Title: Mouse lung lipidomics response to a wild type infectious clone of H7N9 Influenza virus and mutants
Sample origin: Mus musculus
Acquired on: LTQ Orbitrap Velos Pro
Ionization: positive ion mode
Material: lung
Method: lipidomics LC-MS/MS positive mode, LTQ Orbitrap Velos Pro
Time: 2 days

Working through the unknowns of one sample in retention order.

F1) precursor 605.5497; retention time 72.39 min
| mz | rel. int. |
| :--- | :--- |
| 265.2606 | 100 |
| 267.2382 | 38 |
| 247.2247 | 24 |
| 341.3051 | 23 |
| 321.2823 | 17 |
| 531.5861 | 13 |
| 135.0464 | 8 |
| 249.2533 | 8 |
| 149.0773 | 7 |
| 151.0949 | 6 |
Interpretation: The ion is C39H73O4+. This scan alone may not settle the call.

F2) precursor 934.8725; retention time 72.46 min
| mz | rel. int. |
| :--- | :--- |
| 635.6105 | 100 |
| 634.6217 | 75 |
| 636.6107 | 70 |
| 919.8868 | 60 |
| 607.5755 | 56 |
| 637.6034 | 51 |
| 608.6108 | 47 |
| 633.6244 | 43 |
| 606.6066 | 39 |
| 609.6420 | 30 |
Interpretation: Best ion formula, uncertain: C59H114NO6+. What was isolated is the M+2 isotope of that ion.

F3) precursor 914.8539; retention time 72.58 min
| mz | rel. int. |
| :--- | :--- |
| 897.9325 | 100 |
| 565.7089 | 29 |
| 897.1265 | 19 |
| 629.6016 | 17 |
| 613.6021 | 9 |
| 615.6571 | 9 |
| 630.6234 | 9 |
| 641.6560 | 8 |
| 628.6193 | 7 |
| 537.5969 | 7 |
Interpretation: Best ion formula, uncertain: C59H112NO5+. This scan alone may not settle the call.

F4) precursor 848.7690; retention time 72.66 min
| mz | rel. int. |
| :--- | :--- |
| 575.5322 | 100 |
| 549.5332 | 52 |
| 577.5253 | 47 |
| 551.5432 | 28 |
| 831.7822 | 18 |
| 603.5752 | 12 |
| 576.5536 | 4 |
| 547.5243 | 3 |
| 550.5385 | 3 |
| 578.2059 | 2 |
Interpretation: The ion is C53H102NO6+. This scan alone may not settle the call.

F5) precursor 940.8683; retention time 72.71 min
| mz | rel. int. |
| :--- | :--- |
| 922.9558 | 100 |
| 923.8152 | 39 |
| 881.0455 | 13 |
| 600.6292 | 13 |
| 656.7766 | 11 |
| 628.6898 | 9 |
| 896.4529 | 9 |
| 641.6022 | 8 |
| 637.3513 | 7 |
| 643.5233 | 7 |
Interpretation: Best ion formula, uncertain: C61H114NO5+. This ion alone may not settle the call.

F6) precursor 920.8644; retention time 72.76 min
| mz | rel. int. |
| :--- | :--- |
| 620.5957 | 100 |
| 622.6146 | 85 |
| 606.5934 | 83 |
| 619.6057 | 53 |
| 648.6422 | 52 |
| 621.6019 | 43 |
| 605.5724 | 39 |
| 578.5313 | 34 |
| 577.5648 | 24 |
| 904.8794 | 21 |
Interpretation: The ion is C58H114NO6+.

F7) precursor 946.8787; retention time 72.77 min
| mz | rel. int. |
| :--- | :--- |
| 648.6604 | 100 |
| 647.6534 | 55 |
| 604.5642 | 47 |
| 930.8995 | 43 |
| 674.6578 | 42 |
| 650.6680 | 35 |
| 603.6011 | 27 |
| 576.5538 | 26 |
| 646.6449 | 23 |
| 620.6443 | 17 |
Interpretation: Best ion formula, uncertain: C60H116NO6+.

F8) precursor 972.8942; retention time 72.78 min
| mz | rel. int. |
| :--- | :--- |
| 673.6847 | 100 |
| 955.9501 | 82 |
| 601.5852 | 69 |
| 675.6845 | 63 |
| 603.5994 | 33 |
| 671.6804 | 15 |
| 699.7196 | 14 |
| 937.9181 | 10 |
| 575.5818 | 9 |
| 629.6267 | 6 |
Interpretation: Best ion formula, uncertain: C62H118NO6+.

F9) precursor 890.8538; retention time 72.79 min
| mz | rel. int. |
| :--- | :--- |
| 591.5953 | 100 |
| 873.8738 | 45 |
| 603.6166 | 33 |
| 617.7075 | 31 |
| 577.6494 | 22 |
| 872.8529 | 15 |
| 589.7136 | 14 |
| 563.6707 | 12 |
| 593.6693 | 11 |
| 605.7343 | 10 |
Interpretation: [M+H]+ of C57H111NO5; a weak lead is CCCCCCCCC=CCCCCCCCC(=O)OCCCCCCCCCCCCC(=O)NC(CO)C(O)CCCCCCCCCCCCCCCCCCCCCCC or something close to it.

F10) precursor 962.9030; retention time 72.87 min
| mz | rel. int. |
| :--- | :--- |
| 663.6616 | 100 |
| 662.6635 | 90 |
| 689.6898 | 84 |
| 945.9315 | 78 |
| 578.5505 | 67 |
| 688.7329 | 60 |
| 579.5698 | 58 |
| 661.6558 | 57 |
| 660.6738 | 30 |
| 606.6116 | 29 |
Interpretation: Best ion formula, uncertain: C61H118NO6+. What was isolated is the M+2 isotope of that ion.

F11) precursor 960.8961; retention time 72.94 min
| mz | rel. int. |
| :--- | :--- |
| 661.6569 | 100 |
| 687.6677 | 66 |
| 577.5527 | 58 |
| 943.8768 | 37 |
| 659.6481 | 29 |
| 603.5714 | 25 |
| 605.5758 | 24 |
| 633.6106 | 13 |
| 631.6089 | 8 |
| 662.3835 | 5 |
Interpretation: Best ion formula, uncertain: C61H118NO6+.

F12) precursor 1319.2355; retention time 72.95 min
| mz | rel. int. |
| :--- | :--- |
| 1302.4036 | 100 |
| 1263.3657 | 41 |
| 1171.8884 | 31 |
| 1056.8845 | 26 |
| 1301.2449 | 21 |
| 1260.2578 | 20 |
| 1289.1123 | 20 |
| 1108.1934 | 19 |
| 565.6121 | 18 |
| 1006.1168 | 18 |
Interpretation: Best ion formula, uncertain: C90H160NO4+. This ion alone may not settle the call. Some main peaks are unassigned, so the spectrum may be mixed.

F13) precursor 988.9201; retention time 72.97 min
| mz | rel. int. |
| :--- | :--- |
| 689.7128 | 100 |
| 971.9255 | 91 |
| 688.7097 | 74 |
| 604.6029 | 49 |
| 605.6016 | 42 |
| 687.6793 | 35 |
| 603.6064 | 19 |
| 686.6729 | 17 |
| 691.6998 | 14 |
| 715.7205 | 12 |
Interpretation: Best ion formula, uncertain: C63H120NO6+. What was isolated is the M+2 isotope of that ion.

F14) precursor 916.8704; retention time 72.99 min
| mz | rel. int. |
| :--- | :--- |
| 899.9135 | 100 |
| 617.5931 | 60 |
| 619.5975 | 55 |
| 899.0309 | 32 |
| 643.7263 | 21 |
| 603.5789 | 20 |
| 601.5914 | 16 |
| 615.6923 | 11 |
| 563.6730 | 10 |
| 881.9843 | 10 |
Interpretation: Best ion formula, uncertain: C59H114NO5+. This scan alone may not settle the call.

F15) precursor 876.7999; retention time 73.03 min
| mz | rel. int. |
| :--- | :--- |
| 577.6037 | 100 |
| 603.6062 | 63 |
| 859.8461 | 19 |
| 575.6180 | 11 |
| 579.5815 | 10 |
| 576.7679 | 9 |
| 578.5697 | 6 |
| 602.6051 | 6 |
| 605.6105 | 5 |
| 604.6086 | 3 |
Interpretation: The ion is C55H106NO6+. This scan alone may not settle the call.
